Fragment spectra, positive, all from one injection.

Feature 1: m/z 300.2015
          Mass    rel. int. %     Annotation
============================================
      283.1743             69
      268.1286              9
      177.1125             14
      133.0860             41     C6H13O3+
      109.1014             17       C8H13+
       95.0858             24       C7H11+
       89.0601            100      C4H9O2+
       86.0970             16
       84.0812             27
       84.0448              8
       83.0861             18       C6H11+
       81.0707             31        C6H9+
       72.0813             13
       70.0657             46
       69.0705             23        C5H9+
       67.0548             19        C5H7+
       57.0705             26        C4H9+
       55.0549             16        C4H7+
Call: Best ion formula, uncertain: C12H30NO7+. A better scan would help confirm this. (p = 0.80). Retention time: 122 s.

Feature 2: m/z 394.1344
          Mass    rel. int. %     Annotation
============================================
      376.1230              5
      316.1018             10
      179.0338              9      C9H7O4+
      167.0337             15      C8H7O4+
      151.0390              5      C8H7O3+
      150.0266             47
      149.0232            100      C8H5O3+
      136.0618             20
      129.1025              5
      110.0714             14
      104.1075              5     C5H14NO+
       86.0967             11      C5H12N+
       84.0811             20      C5H10N+
       84.0448             15      C4H6NO+
       72.0813             10      C4H10N+
       71.0862             11       C5H11+
       70.0657             26       C4H8N+
       57.0706             11        C4H9+
Call: C15H24NO11+; most likely C15H23NO11 as [M+H]+. No structure assigned. A better scan would help confirm this. (p = 0.85). Retention time: 122 s.

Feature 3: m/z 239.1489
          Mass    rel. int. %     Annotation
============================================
      217.9589             28
      194.9431             36
      176.9329             18
      133.0861             42     C6H13O3+
      109.1014             24       C8H13+
      107.0857             20       C8H11+
       95.0859             49       C7H11+
       93.0700             33        C7H9+
       89.0601            100      C4H9O2+
       84.9601             26
       83.0859             25       C6H11+
       81.0704             60        C6H9+
       79.0546             24        C6H7+
       69.0705             36        C5H9+
       67.0549             40        C5H7+
       57.0706             37        C4H9+
       55.9351             20
       55.0550             27        C4H7+
Call: Best ion formula, uncertain: C10H23O6+. (p = 0.57). Retention time: 122 s.

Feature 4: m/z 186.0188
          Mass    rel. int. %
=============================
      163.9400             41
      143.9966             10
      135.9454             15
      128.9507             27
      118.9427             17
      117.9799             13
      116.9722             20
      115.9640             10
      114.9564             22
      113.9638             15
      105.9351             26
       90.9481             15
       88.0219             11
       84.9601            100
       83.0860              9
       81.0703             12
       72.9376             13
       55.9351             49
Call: Likely inorganic or metal-containing ion. (p = 0.80). Retention time: 123 s.

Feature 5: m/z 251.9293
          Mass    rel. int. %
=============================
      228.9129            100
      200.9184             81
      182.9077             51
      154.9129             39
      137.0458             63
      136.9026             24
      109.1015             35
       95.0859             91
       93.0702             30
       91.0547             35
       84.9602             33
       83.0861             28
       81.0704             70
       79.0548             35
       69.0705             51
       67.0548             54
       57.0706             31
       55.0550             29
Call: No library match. No formula scored well. Retention time: 124 s.

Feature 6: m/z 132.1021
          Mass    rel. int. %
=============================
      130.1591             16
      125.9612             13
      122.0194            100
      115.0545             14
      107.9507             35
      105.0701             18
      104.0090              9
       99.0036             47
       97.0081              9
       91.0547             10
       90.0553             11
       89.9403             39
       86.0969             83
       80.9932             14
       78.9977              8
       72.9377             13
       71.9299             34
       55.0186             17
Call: C6H14NO2+; most likely C6H13NO2 as [M+H]+. No structure assigned. Some main peaks are unassigned, so the spectrum may be mixed. Retention time: 124 s.

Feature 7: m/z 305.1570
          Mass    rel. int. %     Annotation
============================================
      305.1565            100 C12H26NaO7+ precursor
      208.8830              2
      197.8912              2
      137.0458              4      C4H9O5+
      114.0633              4
      113.0599             68      C6H9O2+
      105.0699              1
       86.0967              2
       84.0811              2
       84.0447              2
       72.0812              3
       70.0657              6
       69.0340              7       C4H5O+
Call: Likely Hexaethylene glycol, OCCOCCOCCOCCOCCOCCO (C12H26O7, [M+Na]+). Another ion of the same compound would help confirm this. (p = 0.83). Retention time: 124 s.

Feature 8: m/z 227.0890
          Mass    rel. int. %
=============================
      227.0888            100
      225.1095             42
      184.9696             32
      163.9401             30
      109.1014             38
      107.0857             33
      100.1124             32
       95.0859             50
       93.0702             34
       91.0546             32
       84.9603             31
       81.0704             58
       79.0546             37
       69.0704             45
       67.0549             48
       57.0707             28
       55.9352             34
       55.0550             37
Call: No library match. No formula scored well. Fragments with one fitting formula: 95.0859 C7H11+, 91.0546 C7H7+, 81.0704 C6H9+, 69.0704 C5H9+, 67.0549 C5H7+, 57.0707 C4H9+, 55.0550 C4H7+. Often a marker: 91.0546 (benzyl or tropylium); isomers are possible. Retention time: 125 s.

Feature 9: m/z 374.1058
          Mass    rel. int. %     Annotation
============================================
      374.1049            100 C13H21NNaO10+ precursor
      356.0949             51 C13H19NNaO9+ (H2O lost)
      316.1006              7 C11H19NNaO8+ (C2H2O2 lost)
      314.0849             16 C11H17NNaO8+ (C2H4O2 lost)
      296.0725             19
      178.0497              7     C9H8NO3+
      129.1020             29
      110.0713             16
      104.1071             10     C5H14NO+
       86.0967             32      C5H12N+
       84.0813             52      C5H10N+
       84.0447             17      C4H6NO+
       81.0338              7       C5H5O+
       73.0472             18
       72.0813             27      C4H10N+
       71.0918              9
       70.0657             69       C4H8N+
       67.0549              7        C5H7+
Call: C13H21NNaO10+; most likely C13H21NO10 as [M+Na]+. No structure assigned. A better scan would help confirm this. (p = 0.91). Retention time: 125 s.
Chance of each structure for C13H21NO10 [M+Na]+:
- 0.15 N-Acetyl-9-O-acetylneuraminic acid, CC(=O)NC1C(O)CC(O)(C(=O)O)OC1C(O)C(O)COC(C)=O
- 0.13 CC(=O)NC1C(OC(C)=O)CC(O)(C(=O)O)OC1C(O)C(O)CO
- 0.07 7-O-Acetyl-N-acetylneuraminic acid, CC(=O)NC1C(O)CC(O)(C(=O)O)OC1C(OC(C)=O)C(O)CO
- 0.04 CC(=O)NC1C(O)CC(O)(C(=O)O)OC1C(O)C(CO)OC(C)=O
- 0.61 not listed

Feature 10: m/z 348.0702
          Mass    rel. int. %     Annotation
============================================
      348.0691              8 C10H15N5O7P+ precursor
      137.0653              4
      137.0461              3
      136.0618            100
      129.1022              3
      110.0715              4      C5H8N3+
       97.0287              8      C5H5O2+
       86.0970              7      C5H12N+
       84.0811              7      C5H10N+
       72.0814              3
       70.0657             12       C4H8N+
Call: Likely adenosine 5'-monophosphate, Nc1ncnc2c1ncn2C1OC(COP(=O)(O)O)C(O)C1O (C10H14N5O7P, [M+H]+). Class: Purine nucleotides. (p = 0.78). Retention time: 125 s.
Chance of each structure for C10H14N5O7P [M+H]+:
- 0.78 adenosine 5'-monophosphate, Nc1ncnc2c1ncn2C1OC(COP(=O)(O)O)C(O)C1O
- 0.03 2'-Adenylic acid, Nc1ncnc2c1ncn2C1OC(CO)C(O)C1OP(=O)(O)O
- 0.19 not listed

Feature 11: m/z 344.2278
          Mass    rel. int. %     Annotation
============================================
      328.2044              6
      327.2009             58 C14H31O8+ (NH3 lost)
      221.1374              5
      177.1120             19     C8H17O4+
      137.0459              5
      133.0859             51     C6H13O3+
      129.1021             14
      110.0712             14
       95.0857              5       C7H11+
       89.0601            100      C4H9O2+
       86.0968             31
       84.0815             28
       84.0448             13
       79.0548              5        C6H7+
       72.0812             17
       70.0657             53
       57.0706              5        C4H9+
       56.0502              4
Call: The ion is C14H34NO8+. Class: Organooxygen compounds. A better scan would help confirm this. (p = 0.96). Retention time: 125 s.

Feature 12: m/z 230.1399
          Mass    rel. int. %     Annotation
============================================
      230.1393            100 C11H20NO4+ precursor
      228.2321             24
      208.9561             18
      148.0870             22
      142.0862             13 C7H12NO2+ (C4H8O2 lost)
      128.9506             14
      124.0868             17
      109.1014             15       C8H13+
       95.0860             20       C7H11+
       84.9602             22
       81.0703             23        C6H9+
       79.0547             14        C6H7+
       72.0814             18      C4H10N+
       70.0657             31       C4H8N+
       69.0704             14        C5H9+
       67.0549             19        C5H7+
       56.9655             16
       55.9352             14
Call: Best ion formula, uncertain: C11H20NO4+. (p = 0.83). Retention time: 126 s.

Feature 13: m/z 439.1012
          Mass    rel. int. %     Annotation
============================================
      439.1004            100 C17H20N4O8P+ precursor
      396.0940             12
      341.1249             17 C17H17N4O4+ (H3PO4 lost)
      243.0881             17  C12H11N4O2+
      184.0730             14
      172.0869             13    C10H10N3+
      140.0684             12
      136.0618             18    C4H10NO4+
      129.1022             17    C6H13N2O+
      110.0716             16      C5H8N3+
      104.1073             12     C5H14NO+
       98.9846             13       H4O4P+
       86.0969             25      C5H12N+
       84.0812             29      C5H10N+
       84.0449             14      C4H6NO+
       81.0338             22       C5H5O+
       72.0814             12      C4H10N+
       70.0657             52       C4H8N+
Call: Best ion formula, uncertain: C17H20N4O8P+. (p = 0.62). Retention time: 126 s.
Chance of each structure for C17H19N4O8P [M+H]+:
- 0.48 Cc1cc2nc3c(O)nc(=O)nc-3n(CC(O)C(O)C3COP(=O)(O)O3)c2cc1C
- 0.52 not listed

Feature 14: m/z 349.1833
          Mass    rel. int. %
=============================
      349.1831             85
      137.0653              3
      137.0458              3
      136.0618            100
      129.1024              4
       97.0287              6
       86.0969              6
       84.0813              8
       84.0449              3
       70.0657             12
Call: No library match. No formula scored well. Fragments with one fitting formula: 97.0287 C5H5O2+, 86.0969 C5H12N+, 84.0813 C5H10N+, 70.0657 C4H8N+. Retention time: 127 s.

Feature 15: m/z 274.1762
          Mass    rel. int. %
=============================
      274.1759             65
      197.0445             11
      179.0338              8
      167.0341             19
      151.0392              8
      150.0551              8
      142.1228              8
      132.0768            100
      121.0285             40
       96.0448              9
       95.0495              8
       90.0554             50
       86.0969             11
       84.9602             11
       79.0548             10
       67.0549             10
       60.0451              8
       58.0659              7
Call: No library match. No formula scored well. Fragments with one fitting formula: 96.0448 C5H6NO+, 95.0495 C6H7O+, 90.0554 C3H8NO2+, 86.0969 C5H12N+, 79.0548 C6H7+, 67.0549 C5H7+, 60.0451 C2H6NO+, 58.0659 C3H8N+. Retention time: 127 s.

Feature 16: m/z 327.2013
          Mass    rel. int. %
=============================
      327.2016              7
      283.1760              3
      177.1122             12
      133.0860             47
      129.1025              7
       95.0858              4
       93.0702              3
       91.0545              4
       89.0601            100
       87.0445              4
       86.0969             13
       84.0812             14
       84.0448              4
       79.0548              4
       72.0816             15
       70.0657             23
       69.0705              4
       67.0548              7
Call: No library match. No formula scored well. Fragments with one fitting formula: 129.1025 C6H13N2O+, 89.0601 C4H9O2+, 86.0969 C5H12N+, 84.0812 C5H10N+, 72.0816 C4H10N+, 70.0657 C4H8N+, 67.0548 C5H7+. Often a marker: 89.0601 (polyethylene glycol unit), 70.0657 (proline immonium); isomers are possible. Retention time: 128 s.

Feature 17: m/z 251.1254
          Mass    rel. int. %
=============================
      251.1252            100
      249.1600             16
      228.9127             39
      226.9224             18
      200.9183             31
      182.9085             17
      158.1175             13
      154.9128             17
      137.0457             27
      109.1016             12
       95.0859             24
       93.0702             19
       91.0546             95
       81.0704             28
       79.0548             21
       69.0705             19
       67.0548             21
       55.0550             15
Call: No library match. No formula scored well. Fragments with one fitting formula: 109.1016 C8H13+, 95.0859 C7H11+, 93.0702 C7H9+, 81.0704 C6H9+, 79.0548 C6H7+, 69.0705 C5H9+, 67.0548 C5H7+, 55.0550 C4H7+. Retention time: 128 s.

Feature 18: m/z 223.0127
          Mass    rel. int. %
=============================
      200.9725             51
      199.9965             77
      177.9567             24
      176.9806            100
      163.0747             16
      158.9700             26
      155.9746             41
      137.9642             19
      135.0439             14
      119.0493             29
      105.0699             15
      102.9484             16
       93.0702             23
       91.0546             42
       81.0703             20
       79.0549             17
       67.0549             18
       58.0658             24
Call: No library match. No formula scored well. Precursor loses C2H7N to 177.9567. Fragments with one fitting formula: 58.0658 C3H8N+. Retention time: 128 s.

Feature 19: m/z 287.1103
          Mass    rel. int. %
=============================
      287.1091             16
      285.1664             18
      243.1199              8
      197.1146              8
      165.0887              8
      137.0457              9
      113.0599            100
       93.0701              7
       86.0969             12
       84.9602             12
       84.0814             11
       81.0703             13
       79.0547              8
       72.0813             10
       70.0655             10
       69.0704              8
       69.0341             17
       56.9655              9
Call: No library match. No formula scored well. Fragments with one fitting formula: 113.0599 C6H9O2+, 93.0701 C7H9+, 86.0969 C5H12N+, 84.0814 C5H10N+, 81.0703 C6H9+, 79.0547 C6H7+, 72.0813 C4H10N+, 70.0655 C4H8N+, 69.0704 C5H9+, 69.0341 C4H5O+. Retention time: 129 s.

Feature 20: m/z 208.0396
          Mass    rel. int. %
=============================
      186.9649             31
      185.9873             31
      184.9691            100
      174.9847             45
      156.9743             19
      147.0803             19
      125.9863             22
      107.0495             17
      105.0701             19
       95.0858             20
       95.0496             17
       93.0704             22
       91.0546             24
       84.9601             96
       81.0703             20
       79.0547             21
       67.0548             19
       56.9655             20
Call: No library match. No formula scored well. Fragments with one fitting formula: 67.0548 C5H7+. Retention time: 130 s.

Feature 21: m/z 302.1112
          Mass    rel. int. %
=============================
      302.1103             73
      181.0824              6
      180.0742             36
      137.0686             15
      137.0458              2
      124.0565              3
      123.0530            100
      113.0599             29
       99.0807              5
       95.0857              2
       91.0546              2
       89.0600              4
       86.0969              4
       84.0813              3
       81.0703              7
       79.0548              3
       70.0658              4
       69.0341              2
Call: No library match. No formula scored well. Fragments with one fitting formula: 113.0599 C6H9O2+, 99.0807 C6H11O+, 81.0703 C6H9+. Retention time: 130 s.

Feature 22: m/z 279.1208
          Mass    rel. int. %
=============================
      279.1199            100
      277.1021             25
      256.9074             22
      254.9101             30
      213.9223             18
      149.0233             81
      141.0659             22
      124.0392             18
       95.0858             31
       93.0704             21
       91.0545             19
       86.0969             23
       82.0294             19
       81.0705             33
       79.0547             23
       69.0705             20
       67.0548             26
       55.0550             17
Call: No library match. No formula scored well. Fragments with one fitting formula: 141.0659 C6H9N2O2+, 95.0858 C7H11+, 93.0704 C7H9+, 91.0545 C7H7+, 86.0969 C5H12N+, 82.0294 C4H4NO+, 81.0705 C6H9+, 79.0547 C6H7+, 69.0705 C5H9+, 67.0548 C5H7+, 55.0550 C4H7+. Often a marker: 91.0545 (benzyl or tropylium), 86.0969 (leucine or isoleucine immonium); isomers are possible. Retention time: 131 s.

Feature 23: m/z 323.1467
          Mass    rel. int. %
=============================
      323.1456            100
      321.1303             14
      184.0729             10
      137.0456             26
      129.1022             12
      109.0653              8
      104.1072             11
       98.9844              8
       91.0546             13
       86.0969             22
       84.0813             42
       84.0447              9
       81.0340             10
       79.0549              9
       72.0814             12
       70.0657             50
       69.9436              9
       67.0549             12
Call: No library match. No formula scored well. Fragments with one fitting formula: 109.0653 C7H9O+, 104.1072 C5H14NO+, 91.0546 C7H7+, 86.0969 C5H12N+, 84.0813 C5H10N+, 84.0447 C4H6NO+, 81.0340 C5H5O+, 79.0549 C6H7+, 72.0814 C4H10N+, 70.0657 C4H8N+, 67.0549 C5H7+. Often a marker: 104.1072 (choline), 91.0546 (benzyl or tropylium), 84.0813 (lysine or pipecolate immonium); isomers are possible. Retention time: 131 s.

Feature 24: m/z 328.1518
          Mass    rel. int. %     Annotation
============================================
      328.1509            100 C12H27NO7P+ precursor
      286.1295             15
      283.1757              9
      274.1010             11
      273.0976             81
      256.0898             12
      255.0872             95
      184.0869             27
      137.0457              9
      133.0859             12     C6H13O3+
       91.0546              9        C7H7+
       89.0601             33      C4H9O2+
       86.0969             17      C5H12N+
       84.0811             20      C5H10N+
       81.0705             10        C6H9+
       73.0290             11      C3H5O2+
       72.0814             11      C4H10N+
       70.0657             24       C4H8N+
Call: Best ion formula, uncertain: C12H27NO7P+. This spectrum alone may not be enough to confirm it. (p = 0.53). Retention time: 131 s.

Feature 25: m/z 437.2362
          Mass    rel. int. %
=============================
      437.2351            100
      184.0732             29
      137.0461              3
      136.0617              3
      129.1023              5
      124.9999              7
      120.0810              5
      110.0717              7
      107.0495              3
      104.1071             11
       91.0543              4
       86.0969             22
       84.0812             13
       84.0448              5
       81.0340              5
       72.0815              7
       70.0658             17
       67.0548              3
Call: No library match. No formula scored well. Fragments with one fitting formula: 137.0461 C5H5N4O+, 120.0810 C8H10N+, 110.0717 C5H8N3+, 107.0495 C7H7O+, 104.1071 C5H14NO+, 91.0543 C7H7+, 86.0969 C5H12N+, 84.0812 C5H10N+, 84.0448 C4H6NO+, 81.0340 C5H5O+, 72.0815 C4H10N+, 70.0658 C4H8N+, 67.0548 C5H7+. Often a marker: 120.0810 (phenylalanine immonium), 110.0717 (histidine immonium), 104.1071 (choline); isomers are possible. Retention time: 132 s.

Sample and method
Organism: Mus musculus
Mass spectrometer: Q Exactive
Sample metadata: material: heart slices; method: C8 column, positive mode, Q Exactive; latitude and longitude as deposited: 35.19 N, 97.44 W; extract: methanol-water (1:1)
Project: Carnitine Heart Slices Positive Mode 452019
